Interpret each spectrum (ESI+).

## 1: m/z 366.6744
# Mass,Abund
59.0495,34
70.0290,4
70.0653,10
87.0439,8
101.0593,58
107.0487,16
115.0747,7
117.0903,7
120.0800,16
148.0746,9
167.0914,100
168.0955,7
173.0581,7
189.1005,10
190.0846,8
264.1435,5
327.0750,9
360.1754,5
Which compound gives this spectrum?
Small ions: 120.0800 C8H10N+, 117.0903 C6H13O2+, 115.0747 C6H11O2+, 107.0487 C7H7O+, 101.0593 C5H9O2+, 87.0439 C4H7O2+, 70.0653 C4H8N+, 59.0495 C3H7O+. Often a marker: 120.0800 (phenylalanine immonium); isomers are possible. No confident formula. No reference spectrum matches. It comes off at 8.5 min.

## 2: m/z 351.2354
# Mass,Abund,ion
59.0495,17,C3H7O+
87.0438,20,C4H7O2+
93.0364,6,
101.0593,100,C5H9O2+
115.0745,16,C6H11O2+
149.0219,6,
191.0573,5,
219.0522,7,
Best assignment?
Ion C17H35O7+, likely [M+H]+ of C17H34O7; structure open. Estimated probability 0.77. It comes off at 8.4 min.

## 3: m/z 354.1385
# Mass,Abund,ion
57.0338,5,C3H5O+
57.0703,4,C4H9+
59.0495,81,C3H7O+
85.9699,4,
86.0967,5,C5H12N+
87.0439,67,C4H7O2+
91.0571,21,
93.0365,8,
99.0437,6,C5H7O2+
101.0593,31,C5H9O2+
117.0538,5,C5H9O3+
164.0553,81,
192.0498,75,
219.0526,11,
220.0573,5,
229.0416,5,
238.0916,100,C9H12N5O3+ (loss of C5H8O3)
Identity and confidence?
Tentative composition C14H20N5O6+. Estimated probability 0.69. It comes off at 8.5 min.
Candidates for C14H19N5O6 [M+H]+, with the chance of each: CCOC(=O)COc1nc(N)nc2c1ncn2C1CC(O)C(CO)O1 (in silico) 0.18 | something else 0.82

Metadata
Species: Theonella swinhoei
Instrument: Q Exactive
Material: whole sponge extract
Strain: yellow chemotype
Title: Theonella swinhoei (yellow chemotype) and Entotheonella enriched cell fractions
MassIVE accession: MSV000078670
